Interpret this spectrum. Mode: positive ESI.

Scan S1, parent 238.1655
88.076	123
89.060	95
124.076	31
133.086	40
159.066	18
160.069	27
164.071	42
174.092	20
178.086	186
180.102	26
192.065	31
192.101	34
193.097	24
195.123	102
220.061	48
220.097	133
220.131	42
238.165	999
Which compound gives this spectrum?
The ion is C10H24NO5+. A better scan would help confirm this. Eluted at 78 s.

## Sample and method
Source given for the study: environmental samples
Instrument: Q Exactive
Material: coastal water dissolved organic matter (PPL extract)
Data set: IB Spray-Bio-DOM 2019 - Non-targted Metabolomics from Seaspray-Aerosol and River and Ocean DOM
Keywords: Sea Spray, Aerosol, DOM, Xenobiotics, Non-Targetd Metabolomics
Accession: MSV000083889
